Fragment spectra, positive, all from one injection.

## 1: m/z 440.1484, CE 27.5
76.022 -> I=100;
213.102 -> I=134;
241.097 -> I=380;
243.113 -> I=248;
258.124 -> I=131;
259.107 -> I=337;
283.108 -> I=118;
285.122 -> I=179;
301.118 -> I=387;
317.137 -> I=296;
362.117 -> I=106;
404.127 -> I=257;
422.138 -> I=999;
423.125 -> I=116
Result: Ion C19H26N3O7S+, likely [M+H]+ of C19H25N3O7S; structure open.
Peaks: 76.022: C2H6NS+; 213.102: C13H13N2O+; 241.097: C14H13N2O2+; 243.113: C14H15N2O2+; 258.124: C14H16N3O2+; 259.107: C14H15N2O3+; 283.108: C16H15N2O3+; 285.122: C13H19NO6+•; 301.118: C16H17N2O4+; 317.137: C16H19N3O4+•; 362.117: C17H20N3O4S+ (C2H6O3 lost); 404.127: C19H22N3O5S+ (2 H2O lost); 422.138: C19H24N3O6S+ (H2O lost)

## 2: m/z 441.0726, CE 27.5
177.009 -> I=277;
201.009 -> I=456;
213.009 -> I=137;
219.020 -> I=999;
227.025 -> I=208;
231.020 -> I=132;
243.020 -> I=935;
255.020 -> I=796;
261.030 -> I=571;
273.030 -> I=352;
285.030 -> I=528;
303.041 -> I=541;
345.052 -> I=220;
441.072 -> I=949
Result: Candidate ion formulas, none certain: C19H18N2NaO7S+ 0.25.

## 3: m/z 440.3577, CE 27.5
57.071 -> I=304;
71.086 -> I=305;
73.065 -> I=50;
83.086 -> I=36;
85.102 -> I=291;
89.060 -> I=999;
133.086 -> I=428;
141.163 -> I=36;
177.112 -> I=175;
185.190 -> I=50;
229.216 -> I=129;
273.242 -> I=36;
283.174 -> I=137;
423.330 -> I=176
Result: [M+NH4]+ of C22H46O7; a weak lead is CCCCCCCCCCOCCOCCOCCOCCOCCOCCO or something close to it. Likely class: Organooxygen compounds.
Peaks: 57.071: C4H9+; 71.086: C5H11+; 73.065: C4H9O+; 85.102: C6H13+; 89.060: C4H9O2+; 133.086: C6H13O3+; 177.112: C8H17O4+; 185.190: C12H25O+; 229.216: C14H29O2+; 283.174: C12H27O7+; 423.330: C22H47O7+ (NH3 lost)
Structure candidates for C22H46O7 [M+NH4]+, most likely first: 64% CCCCCCCCCCOCCOCCOCCOCCOCCOCCO; 6% CC(C)CCCCCCCOCCOCCOCCOCCOCCOCCO; 30% something else

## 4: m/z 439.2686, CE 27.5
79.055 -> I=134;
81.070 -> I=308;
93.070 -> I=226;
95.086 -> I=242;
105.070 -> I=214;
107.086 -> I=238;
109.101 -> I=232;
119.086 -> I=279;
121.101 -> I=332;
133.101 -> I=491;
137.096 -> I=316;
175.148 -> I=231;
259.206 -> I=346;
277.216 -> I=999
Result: Ion formula probably C24H39O7+.
Peaks: 79.055: C6H7+; 81.070: C6H9+; 93.070: C7H9+; 95.086: C7H11+; 105.070: C8H9+; 107.086: C8H11+; 109.101: C8H13+; 119.086: C9H11+; 121.101: C9H13+; 133.101: C10H13+; 137.096: C9H13O+; 175.148: C13H19+; 259.206: C18H27O+; 277.216: C18H29O2+

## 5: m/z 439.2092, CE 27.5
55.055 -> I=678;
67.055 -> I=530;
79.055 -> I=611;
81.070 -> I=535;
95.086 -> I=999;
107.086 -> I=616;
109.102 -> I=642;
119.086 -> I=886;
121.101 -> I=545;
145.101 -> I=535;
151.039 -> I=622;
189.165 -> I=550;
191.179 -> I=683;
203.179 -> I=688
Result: Ion C24H32NaO6+, likely [M+Na]+ of C24H32O6; structure open.
Peaks: 55.055: C4H7+; 67.055: C5H7+; 79.055: C6H7+; 81.070: C6H9+; 95.086: C7H11+; 107.086: C8H11+; 109.102: C8H13+; 119.086: C9H11+; 121.101: C9H13+; 145.101: C11H13+; 151.039: C8H7O3+; 189.165: C14H21+; 191.179: C14H23+; 203.179: C15H23+
Structure candidates for C24H32O6 [M+Na]+, most likely first: 15% Hellebrigenin, CC12CCC3C(CCC4(O)CC(O)CCC34C=O)C1(O)CCC2c1ccc(=O)oc1; 85% something else

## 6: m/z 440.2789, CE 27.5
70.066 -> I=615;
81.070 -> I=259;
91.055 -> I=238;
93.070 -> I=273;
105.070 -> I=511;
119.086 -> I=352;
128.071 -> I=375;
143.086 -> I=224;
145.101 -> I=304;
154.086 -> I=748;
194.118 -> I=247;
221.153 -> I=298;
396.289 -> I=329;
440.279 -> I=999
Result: Losses from the precursor: CO2 to 396.289. Candidate ion formulas, none certain: C27H38NO4+ 0.85. If right, neutral C27H37NO4, [M+H]+. If C27H38NO4+: peaks explained: 396.289 C26H38NO2+, 221.153 C14H21O2+, 194.118 C11H16NO2+, 154.086 C8H12NO2+, 145.101 C11H13+, 143.086 C11H11+, 128.071 C6H10NO2+, 119.086 C9H11+, 105.070 C8H9+, 93.070 C7H9+, 91.055 C7H7+, 81.070 C6H9+, 70.066 C4H8N+.

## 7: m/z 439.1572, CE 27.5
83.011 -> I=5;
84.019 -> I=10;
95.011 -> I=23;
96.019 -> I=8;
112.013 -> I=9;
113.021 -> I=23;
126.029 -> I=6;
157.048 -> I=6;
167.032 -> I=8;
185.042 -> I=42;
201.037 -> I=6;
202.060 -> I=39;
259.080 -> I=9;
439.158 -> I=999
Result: [M+Na]+ of C19H28O10; a weak lead is COc1cc(C=CCO)ccc1OC(CO)COC1OC(CO)C(O)C(O)C1O or something close to it.
Peaks: 83.011: C2H4NaO2+; 95.011: C3H4NaO2+; 113.021: C3H6NaO3+; 157.048: C5H10NaO4+; 167.032: C6H8NaO4+; 185.042: C6H10NaO5+; 201.037: C6H10NaO6+; 202.060: C10H11NaO3+•; 259.080: C9H16NaO7+; 439.158: C19H28NaO10+ (precursor)
Structure candidates for C19H28O10 [M+Na]+, most likely first: 40% COc1cc(C=CCO)ccc1OC(CO)COC1OC(CO)C(O)C(O)C1O; 60% something else

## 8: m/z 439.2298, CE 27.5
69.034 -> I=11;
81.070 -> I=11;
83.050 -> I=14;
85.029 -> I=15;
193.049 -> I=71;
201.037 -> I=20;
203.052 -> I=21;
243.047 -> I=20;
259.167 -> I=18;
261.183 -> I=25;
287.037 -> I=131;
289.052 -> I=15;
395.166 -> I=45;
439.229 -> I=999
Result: Ion formula probably C21H36NaO8+.
Peaks: 69.034: C4H5O+; 81.070: C6H9+; 83.050: C5H7O+; 85.029: C4H5O2+; 193.049: C10H9O4+; 201.037: C6H10NaO6+; 203.052: C6H12NaO6+; 259.167: C15H24NaO2+; 261.183: C15H26NaO2+; 395.166: C18H28NaO8+ (C3H8 lost); 439.229: C21H36NaO8+ (precursor)
Structure candidates for C21H36O8 [M+Na]+, most likely first: 6% CC1C(=O)CCC2(O)CCC(C(C)(C)OC3OC(CO)C(O)C(O)C3O)CC12C; 4% CC1C(=O)CC(O)C2(C)CCC(C(C)(C)OC3OC(CO)C(O)C(O)C3O)CC12; 90% something else

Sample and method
Source given for the study: Clematis chinensis
Mass spectrometer: Q Exactive
Study: Reference metabolome of Clematis chinensis, several tissues, redundant spectra removed
